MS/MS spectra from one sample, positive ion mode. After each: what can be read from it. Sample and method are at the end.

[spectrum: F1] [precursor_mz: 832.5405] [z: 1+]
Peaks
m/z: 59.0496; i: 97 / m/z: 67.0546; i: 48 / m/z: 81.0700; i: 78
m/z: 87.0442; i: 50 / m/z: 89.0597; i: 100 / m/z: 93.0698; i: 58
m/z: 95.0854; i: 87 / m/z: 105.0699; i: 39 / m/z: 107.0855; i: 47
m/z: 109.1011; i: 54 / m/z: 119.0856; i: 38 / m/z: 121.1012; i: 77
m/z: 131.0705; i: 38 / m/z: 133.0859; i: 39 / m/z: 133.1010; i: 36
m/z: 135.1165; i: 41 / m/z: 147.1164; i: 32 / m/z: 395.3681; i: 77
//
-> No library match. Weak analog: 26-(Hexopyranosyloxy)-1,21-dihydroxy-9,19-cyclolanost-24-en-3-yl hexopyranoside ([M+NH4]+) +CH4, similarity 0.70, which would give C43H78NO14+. No confident formula. Fragments with one fitting formula: 147.1164 C11H15+, 135.1165 C10H15+, 133.1010 C10H13+, 133.0859 C6H13O3+, 131.0705 C6H11O3+, 121.1012 C9H13+, 119.0856 C9H11+, 109.1011 C8H13+, 107.0855 C8H11+, 105.0699 C8H9+, 95.0854 C7H11+, 93.0698 C7H9+, 89.0597 C4H9O2+, 87.0442 C4H7O2+, 81.0700 C6H9+, 67.0546 C5H7+, 59.0496 C3H7O+. Often a marker: 133.0859 (polyethylene glycol unit), 89.0597 (polyethylene glycol unit); isomers are possible. RT 491 s.

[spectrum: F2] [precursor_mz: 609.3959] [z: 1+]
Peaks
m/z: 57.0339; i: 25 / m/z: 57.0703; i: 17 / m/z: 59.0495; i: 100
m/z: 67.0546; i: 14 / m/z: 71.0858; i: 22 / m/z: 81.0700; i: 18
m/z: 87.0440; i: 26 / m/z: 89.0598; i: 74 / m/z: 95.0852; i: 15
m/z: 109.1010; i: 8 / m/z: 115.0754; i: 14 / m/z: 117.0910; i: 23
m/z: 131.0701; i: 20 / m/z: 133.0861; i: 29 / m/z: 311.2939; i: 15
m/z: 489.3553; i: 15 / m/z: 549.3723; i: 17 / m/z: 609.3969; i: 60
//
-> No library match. Ranked ion formulas (unconfirmed): C34H57O9+ 0.10. Fragments with one fitting formula: 133.0861 C6H13O3+, 131.0701 C6H11O3+, 117.0910 C6H13O2+, 115.0754 C6H11O2+, 109.1010 C8H13+, 95.0852 C7H11+, 89.0598 C4H9O2+, 87.0440 C4H7O2+, 81.0700 C6H9+, 71.0858 C5H11+, 67.0546 C5H7+, 59.0495 C3H7O+, 57.0703 C4H9+, 57.0339 C3H5O+. Often a marker: 133.0861 (polyethylene glycol unit), 89.0598 (polyethylene glycol unit); isomers are possible. RT 494 s.

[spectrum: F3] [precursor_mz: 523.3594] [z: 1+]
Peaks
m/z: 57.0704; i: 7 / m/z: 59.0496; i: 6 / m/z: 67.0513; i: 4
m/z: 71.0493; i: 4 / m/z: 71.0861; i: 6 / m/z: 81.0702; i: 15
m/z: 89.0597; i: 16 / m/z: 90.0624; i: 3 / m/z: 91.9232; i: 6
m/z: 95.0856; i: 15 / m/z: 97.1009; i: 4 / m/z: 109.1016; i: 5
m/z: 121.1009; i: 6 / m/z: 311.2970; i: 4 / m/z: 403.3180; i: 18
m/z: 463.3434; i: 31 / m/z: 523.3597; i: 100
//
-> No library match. Ranked ion formulas (unconfirmed): C28H52NaO7+ 0.50. Top candidate: [M+Na]+ of C28H52O7. Under C28H52NaO7+: fragments: 463.3434 C28H47O5+, 403.3180 C24H44NaO3+, 121.1009 C9H13+, 109.1016 C8H13+, 97.1009 C7H13+, 95.0856 C7H11+, 81.0702 C6H9+, 71.0861 C5H11+, 71.0493 C4H7O+, 59.0496 C3H7O+, 57.0704 C4H9+. RT 495 s.

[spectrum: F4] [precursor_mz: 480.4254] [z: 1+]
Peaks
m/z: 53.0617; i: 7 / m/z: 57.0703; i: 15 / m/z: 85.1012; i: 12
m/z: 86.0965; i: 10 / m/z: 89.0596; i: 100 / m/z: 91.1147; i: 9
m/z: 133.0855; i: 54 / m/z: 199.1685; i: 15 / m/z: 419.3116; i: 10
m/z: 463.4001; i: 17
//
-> [M+NH4]+ of C26H54O6; a weak lead is 2-[2-[2-[2-(2-hexadecoxyethoxy)ethoxy]ethoxy]ethoxy]ethanol, CCCCCCCCCCCCCCCCOCCOCCOCCOCCOCCO or something close to it. Estimated probability 0.64. RT 503 s.
Annotated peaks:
- 57.0703 C4H9+
- 85.1012 C6H13+
- 199.1685 C12H23O2+
- 463.4001 C26H55O6+
Chance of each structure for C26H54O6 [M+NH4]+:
- 2-[2-[2-[2-(2-hexadecoxyethoxy)ethoxy]ethoxy]ethoxy]ethanol, CCCCCCCCCCCCCCCCOCCOCCOCCOCCOCCO: 64%
- other: 36%

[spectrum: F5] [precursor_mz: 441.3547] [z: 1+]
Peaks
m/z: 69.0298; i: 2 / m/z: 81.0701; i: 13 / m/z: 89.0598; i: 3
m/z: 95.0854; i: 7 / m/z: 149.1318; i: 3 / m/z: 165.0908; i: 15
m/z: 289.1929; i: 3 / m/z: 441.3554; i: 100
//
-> The ion is C24H50NaO5+. Class: Organooxygen compounds. Another ion of the same compound would help confirm this. Estimated probability 0.91. RT 505 s.
Annotated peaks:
- 81.0701 C6H9+
- 95.0854 C7H11+
- 149.1318 C11H17+
- 441.3554 C24H50NaO5+ precursor

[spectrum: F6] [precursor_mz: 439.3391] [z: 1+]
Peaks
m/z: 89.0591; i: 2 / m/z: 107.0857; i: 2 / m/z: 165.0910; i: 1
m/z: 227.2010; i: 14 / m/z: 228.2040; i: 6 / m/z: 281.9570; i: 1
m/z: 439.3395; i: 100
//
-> [M+Na]+ of C24H48O5; a weak lead is 2-[2-(2-hydroxyethoxy)ethoxy]ethyl octadecanoate, CCCCCCCCCCCCCCCCCC(=O)OCCOCCOCCO or something close to it. Class: Fatty Acyls. Another ion of the same compound would help confirm this. Estimated probability 0.62. RT 519 s.
Annotated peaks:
- 107.0857 C8H11+
- 165.0910 C10H13O2+
- 227.2010 C14H27O2+
- 439.3395 C24H48NaO5+ precursor

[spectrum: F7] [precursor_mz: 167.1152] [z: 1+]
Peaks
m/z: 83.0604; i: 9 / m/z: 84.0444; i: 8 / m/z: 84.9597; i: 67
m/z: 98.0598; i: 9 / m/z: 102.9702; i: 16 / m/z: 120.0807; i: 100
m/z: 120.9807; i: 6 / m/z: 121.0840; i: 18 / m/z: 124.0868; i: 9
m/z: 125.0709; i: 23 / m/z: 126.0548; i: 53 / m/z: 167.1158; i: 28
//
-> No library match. No confident formula. Fragments with one fitting formula: 124.0868 C6H10N3+. RT 521 s.

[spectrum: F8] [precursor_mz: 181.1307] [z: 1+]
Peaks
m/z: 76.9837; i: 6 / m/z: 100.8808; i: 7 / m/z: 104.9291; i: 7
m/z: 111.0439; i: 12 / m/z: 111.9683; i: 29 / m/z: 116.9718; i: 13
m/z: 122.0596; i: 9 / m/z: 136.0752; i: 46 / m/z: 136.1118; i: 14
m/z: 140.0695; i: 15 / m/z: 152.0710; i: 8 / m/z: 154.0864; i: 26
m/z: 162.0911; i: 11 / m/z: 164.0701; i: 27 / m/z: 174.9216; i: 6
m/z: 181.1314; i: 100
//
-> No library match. No confident formula. RT 526 s.

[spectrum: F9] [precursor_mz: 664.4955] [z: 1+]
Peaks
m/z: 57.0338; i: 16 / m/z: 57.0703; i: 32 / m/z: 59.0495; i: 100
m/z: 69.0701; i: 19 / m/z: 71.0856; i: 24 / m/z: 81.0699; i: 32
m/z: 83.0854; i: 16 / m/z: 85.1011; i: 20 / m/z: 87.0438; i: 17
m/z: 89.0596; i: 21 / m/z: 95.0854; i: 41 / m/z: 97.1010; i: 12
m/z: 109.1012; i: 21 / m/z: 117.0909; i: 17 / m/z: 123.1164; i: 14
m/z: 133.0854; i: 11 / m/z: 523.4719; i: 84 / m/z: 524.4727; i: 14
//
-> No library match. Ranked ion formulas (unconfirmed): C35H70NO10+ 0.24. Fragments with one fitting formula: 123.1164 C9H15+, 117.0909 C6H13O2+, 109.1012 C8H13+, 97.1010 C7H13+, 95.0854 C7H11+, 89.0596 C4H9O2+, 87.0438 C4H7O2+, 85.1011 C6H13+, 83.0854 C6H11+, 81.0699 C6H9+, 71.0856 C5H11+, 69.0701 C5H9+, 59.0495 C3H7O+, 57.0703 C4H9+, 57.0338 C3H5O+. Often a marker: 89.0596 (polyethylene glycol unit); isomers are possible. RT 530 s.

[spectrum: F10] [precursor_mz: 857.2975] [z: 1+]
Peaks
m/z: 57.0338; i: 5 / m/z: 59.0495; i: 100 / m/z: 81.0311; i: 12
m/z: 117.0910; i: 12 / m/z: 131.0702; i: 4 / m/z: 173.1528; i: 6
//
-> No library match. No confident formula. Fragments with one fitting formula: 117.0910 C6H13O2+, 59.0495 C3H7O+, 57.0338 C3H5O+. RT 555 s.

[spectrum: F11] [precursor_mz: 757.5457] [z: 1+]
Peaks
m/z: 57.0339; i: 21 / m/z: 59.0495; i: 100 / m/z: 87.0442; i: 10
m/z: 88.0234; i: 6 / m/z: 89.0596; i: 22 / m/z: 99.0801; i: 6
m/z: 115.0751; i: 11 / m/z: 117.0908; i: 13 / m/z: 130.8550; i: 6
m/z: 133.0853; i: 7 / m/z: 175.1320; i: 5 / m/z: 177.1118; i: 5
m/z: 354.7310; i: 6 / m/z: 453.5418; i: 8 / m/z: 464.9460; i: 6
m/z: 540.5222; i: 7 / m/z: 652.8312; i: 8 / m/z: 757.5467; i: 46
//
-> C40H78NaO11+; most likely C40H78O11 as [M+Na]+. No structure assigned. Another ion of the same compound would help confirm this. Estimated probability 0.77. RT 558 s.
Annotated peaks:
- 57.0339 C3H5O+
- 59.0495 C3H7O+
- 87.0442 C4H7O2+
- 99.0801 C6H11O+
- 115.0751 C6H11O2+
- 117.0908 C6H13O2+
- 175.1320 C9H19O3+
- 757.5467 C40H78NaO11+ precursor

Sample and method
Species: Homo sapiens
Instrument: Q Exactive
Study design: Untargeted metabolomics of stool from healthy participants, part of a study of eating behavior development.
Extract: ethanol-water (9:1)
Clinical group: healthy
Method: C18 RP-UHPLC, Q Exactive, positive mode
Material: stool
Data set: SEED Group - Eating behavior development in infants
